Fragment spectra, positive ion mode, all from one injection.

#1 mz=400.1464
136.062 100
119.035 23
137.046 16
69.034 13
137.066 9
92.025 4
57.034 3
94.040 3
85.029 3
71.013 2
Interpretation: C15H22N5O8+; most likely C15H21N5O8 as [M+H]+. No structure assigned. Likely class: Purine nucleosides. tR 98 s.
Ranked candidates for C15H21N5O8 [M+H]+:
Nc1ncnc2c1ncn2C1OC(COC2OC(CO)C(O)C2O)C(O)C1O, p=0.33
Nc1ncnc2c1ncn2C1OC(CO)C(OC2OC(CO)C(O)C2O)C1O, p=0.18
Nc1ncnc2c1ncn2C1OC(CO)C(O)C1OC1OC(CO)C(O)C1O, p=0.11
Nc1ncnc2c1ncn2C1OC(COC2OCC(O)C(O)C2O)C(O)C1O, p=0.04
OCC1OC(Nc2ncnc3c2ncn3C2OC(CO)C(O)C2O)C(O)C1O, p=0.04
not listed, p=0.30
Fragment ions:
137.046 = C5H5N4O+
136.062 = C5H6N5+
119.035 = C5H3N4+
92.025 = C4H2N3+
69.034 = C4H5O+

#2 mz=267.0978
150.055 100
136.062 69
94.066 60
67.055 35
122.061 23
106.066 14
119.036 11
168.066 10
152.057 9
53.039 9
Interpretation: Tentative composition C12H15N2O5+. This spectrum alone may not be enough to confirm it. tR 98 s.
Ranked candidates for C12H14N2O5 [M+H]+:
Aminobenzoyl-glutamate, Nc1ccc(C(=O)NC(CCC(=O)O)C(=O)O)cc1, p=0.43
not listed, p=0.57
Fragment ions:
168.066 = C8H10NO3+
150.055 = C8H8NO2+
122.061 = C7H8NO+
106.066 = C7H8N+
94.066 = C6H8N+
67.055 = C5H7+
53.039 = C4H5+

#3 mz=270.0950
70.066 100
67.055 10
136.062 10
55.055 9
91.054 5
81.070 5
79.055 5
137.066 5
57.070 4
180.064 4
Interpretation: Tentative composition C10H17NNaO6+. Another ion of the same compound would help confirm this. tR 98 s.
Fragment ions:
91.054 = C7H7+
81.070 = C6H9+
79.055 = C6H7+
70.066 = C4H8N+
67.055 = C5H7+
55.055 = C4H7+

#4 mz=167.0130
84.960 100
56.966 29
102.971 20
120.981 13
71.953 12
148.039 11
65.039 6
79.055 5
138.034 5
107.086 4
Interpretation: Probably not a sample metabolite as such: calcium adduct ion, CaC5H7N2O2+. tR 99 s.

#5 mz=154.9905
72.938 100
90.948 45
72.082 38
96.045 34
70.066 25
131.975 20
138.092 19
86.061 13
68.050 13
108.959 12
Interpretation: Probably not a sample metabolite as such: iron adduct ion, FeC4H7N2O+. This scan alone may not settle the call. tR 100 s.

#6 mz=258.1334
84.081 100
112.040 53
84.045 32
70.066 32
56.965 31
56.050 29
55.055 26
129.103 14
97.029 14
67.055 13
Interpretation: Tentative composition C12H20NO5+. tR 101 s.
Fragment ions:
112.040 = C5H6NO2+
97.029 = C5H5O2+
84.081 = C5H10N+
84.045 = C4H6NO+
70.066 = C4H8N+
67.055 = C5H7+
56.050 = C3H6N+
55.055 = C4H7+

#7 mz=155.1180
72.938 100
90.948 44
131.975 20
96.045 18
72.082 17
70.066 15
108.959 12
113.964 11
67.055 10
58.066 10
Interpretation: Tentative composition C8H15N2O+. Much of the strong signal is not assigned to this ion. tR 101 s.

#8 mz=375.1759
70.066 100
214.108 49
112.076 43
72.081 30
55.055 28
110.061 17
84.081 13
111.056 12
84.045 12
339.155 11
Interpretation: Precursor loses 2 H2O to 339.155. By mass alone: 112.076 C6H10NO+, 111.056 C5H7N2O+, 84.081 C5H10N+, 84.045 C4H6NO+, 72.081 C4H10N+, 55.055 C4H7+. Formula: undetermined. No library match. tR 102 s.

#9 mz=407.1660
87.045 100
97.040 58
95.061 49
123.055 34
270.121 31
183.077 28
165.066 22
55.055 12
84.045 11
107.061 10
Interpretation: Tentative composition C16H27N2O10+. tR 102 s.
Ranked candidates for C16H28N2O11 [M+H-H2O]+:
NAGOS-2, CC(=O)NC1C(O)OC(CO)C(OC2OC(CO)C(O)C(O)C2NC(C)=O)C1O, p=0.10
not listed, p=0.90
Fragment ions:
270.121 = C12H18N2O5+•
183.077 = C8H11N2O3+
165.066 = C8H9N2O2+
123.055 = C6H7N2O+
107.061 = C6H7N2+
97.040 = C4H5N2O+
95.061 = C5H7N2+
87.045 = C4H7O2+
84.045 = C4H6NO+
55.055 = C4H7+

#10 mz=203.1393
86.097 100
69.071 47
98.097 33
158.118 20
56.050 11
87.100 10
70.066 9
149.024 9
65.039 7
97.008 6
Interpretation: C9H19N2O3+; most likely C9H18N2O3 as [M+H]+. No structure assigned. tR 103 s.
Fragment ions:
158.118 = C8H16NO2+
98.097 = C6H12N+
86.097 = C5H12N+
70.066 = C4H8N+
69.071 = C5H9+
65.039 = C5H5+
56.050 = C3H6N+

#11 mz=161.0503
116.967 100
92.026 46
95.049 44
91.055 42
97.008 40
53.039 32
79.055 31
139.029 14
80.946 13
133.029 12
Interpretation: Formula: undetermined. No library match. tR 103 s.

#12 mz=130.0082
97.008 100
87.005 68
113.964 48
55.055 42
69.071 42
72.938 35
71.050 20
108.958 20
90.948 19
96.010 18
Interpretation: Formula: undetermined. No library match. tR 103 s.

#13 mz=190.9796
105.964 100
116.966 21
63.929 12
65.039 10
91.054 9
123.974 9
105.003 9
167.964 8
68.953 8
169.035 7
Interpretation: Probably not a sample metabolite as such: calcium adduct ion, CaC3H7N2O3S+. tR 103 s.

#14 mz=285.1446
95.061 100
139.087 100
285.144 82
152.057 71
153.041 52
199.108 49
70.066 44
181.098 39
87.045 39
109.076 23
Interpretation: Precursor loses C6H10O4 to 139.087. By mass alone: 139.087 C7H11N2O+, 109.076 C6H9N2+, 95.061 C5H7N2+, 87.045 C4H7O2+. Formula: undetermined. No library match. tR 104 s.

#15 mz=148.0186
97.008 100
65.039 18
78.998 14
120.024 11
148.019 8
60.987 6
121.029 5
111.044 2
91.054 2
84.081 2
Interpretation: Composition C11H2N+; not identified further. Possibly formed in the source. tR 104 s.

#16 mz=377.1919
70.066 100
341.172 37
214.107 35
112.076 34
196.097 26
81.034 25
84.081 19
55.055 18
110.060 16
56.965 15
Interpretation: Precursor loses 2 H2O to 341.172. By mass alone: 112.076 C6H10NO+, 110.060 C6H8NO+, 84.081 C5H10N+, 81.034 C5H5O+, 55.055 C4H7+. Often a marker: 84.081 (lysine or pipecolate immonium); isomers are possible. Formula: undetermined. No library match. tR 106 s.

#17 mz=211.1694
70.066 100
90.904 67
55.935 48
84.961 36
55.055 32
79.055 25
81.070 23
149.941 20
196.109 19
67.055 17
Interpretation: By mass alone: 81.070 C6H9+, 79.055 C6H7+, 67.055 C5H7+, 55.055 C4H7+. Formula: undetermined. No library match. tR 106 s.

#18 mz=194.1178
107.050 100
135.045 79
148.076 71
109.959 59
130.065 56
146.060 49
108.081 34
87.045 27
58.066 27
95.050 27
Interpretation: Tentative composition C11H16NO2+. tR 106 s.
Fragment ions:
148.076 = C9H10NO+
146.060 = C9H8NO+
135.045 = C8H7O2+
130.065 = C9H8N+
108.081 = C7H10N+
107.050 = C7H7O+
95.050 = C6H7O+
87.045 = C4H7O2+
58.066 = C3H8N+

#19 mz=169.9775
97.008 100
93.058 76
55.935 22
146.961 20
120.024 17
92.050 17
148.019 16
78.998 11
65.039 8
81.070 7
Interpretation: Formula: undetermined. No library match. tR 107 s.

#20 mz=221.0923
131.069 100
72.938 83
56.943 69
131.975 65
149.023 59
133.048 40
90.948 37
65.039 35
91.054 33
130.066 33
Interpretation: Composition C11H13N2O3+; not identified further. This scan alone may not settle the call. tR 108 s.

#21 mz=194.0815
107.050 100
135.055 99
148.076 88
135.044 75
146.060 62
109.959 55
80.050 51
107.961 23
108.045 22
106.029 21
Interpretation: Composition C10H12NO3+; not identified further. This scan alone may not settle the call. tR 108 s.
Fragment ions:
148.076 = C9H10NO+
146.060 = C9H8NO+
135.044 = C8H7O2+
108.045 = C6H6NO+
107.050 = C7H7O+
106.029 = C6H4NO+
80.050 = C5H6N+

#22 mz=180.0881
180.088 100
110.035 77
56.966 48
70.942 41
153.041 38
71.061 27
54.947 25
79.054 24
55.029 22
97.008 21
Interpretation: C7H10N5O+; most likely C7H9N5O as [M+H]+. No structure assigned. tR 109 s.

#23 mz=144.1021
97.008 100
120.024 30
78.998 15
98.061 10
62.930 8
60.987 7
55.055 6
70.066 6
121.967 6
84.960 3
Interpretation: Tentative composition C7H14NO2+. Much of the strong signal is not assigned to this ion. tR 109 s.

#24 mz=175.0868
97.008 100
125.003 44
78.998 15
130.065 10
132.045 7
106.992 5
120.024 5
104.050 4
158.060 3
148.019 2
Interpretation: Tentative composition C10H11N2O+. tR 110 s.

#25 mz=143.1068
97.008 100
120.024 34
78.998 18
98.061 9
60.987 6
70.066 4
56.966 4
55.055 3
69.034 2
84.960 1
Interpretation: Tentative composition C8H15O2+. This spectrum alone may not be enough to confirm it. Much of the strong signal is not assigned to this ion. tR 110 s.

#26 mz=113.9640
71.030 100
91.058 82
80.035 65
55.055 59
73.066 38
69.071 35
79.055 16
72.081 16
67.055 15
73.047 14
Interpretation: Formula: undetermined. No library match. tR 110 s.

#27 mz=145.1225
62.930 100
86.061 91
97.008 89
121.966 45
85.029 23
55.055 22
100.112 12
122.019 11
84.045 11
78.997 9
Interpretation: C8H17O2+; most likely C8H16O2 as [M+H]+. No structure assigned. Much of the strong signal is not assigned to this ion. tR 110 s.

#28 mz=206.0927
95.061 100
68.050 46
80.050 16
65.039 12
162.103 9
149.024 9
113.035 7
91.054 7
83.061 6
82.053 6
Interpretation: C10H12N3O2+; most likely C10H11N3O2 as [M+H]+. No structure assigned. tR 111 s.
Fragment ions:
162.103 = C9H12N3+
113.035 = C4H5N2O2+
95.061 = C5H7N2+
91.054 = C7H7+
83.061 = C4H7N2+
80.050 = C5H6N+
68.050 = C4H6N+
65.039 = C5H5+

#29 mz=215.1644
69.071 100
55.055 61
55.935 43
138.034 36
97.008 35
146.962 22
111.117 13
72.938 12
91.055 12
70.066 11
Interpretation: By mass alone: 111.117 C8H15+. Formula: undetermined. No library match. tR 111 s.

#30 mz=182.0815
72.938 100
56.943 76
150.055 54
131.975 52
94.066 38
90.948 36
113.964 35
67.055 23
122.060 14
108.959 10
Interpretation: Tentative composition C9H12NO3+. Much of the strong signal is not assigned to this ion. tR 112 s.

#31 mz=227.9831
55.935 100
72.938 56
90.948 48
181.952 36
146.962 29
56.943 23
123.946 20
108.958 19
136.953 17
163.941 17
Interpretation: Reads as inorganic or metal-containing ion. tR 112 s.

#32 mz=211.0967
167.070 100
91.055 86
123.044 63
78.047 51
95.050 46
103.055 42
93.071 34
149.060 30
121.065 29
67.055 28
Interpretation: Tentative composition C11H15O4+. This spectrum alone may not be enough to confirm it. tR 113 s.
Fragment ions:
167.070 = C9H11O3+
149.060 = C9H9O2+
123.044 = C7H7O2+
121.065 = C8H9O+
103.055 = C8H7+
95.050 = C6H7O+
93.071 = C7H9+
91.055 = C7H7+
78.047 = C6H6+•
67.055 = C5H7+

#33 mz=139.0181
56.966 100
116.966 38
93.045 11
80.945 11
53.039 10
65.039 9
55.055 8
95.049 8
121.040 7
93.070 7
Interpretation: By mass alone: 65.039 C5H5+, 55.055 C4H7+. Formula: undetermined. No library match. tR 113 s.

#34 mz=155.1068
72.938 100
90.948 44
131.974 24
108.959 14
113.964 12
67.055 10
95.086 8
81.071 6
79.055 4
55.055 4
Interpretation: C9H15O2+; most likely C9H14O2 as [M+H]+. No structure assigned. Much of the strong signal is not assigned to this ion. tR 113 s.

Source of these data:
Mass spectrometer: Thermo-Fisher Q-Orbitrap MS/MS
Study design: Non-targeted UHPLC-Q-Exactive screening of pyrrolizidine alkaloids in Chinese medicinal plants. Runs are plant extracts.
Preparation in this study: UHPLC-Q-Exactive Orbitrap MS/MS of Chinese medicine extracts.
Project: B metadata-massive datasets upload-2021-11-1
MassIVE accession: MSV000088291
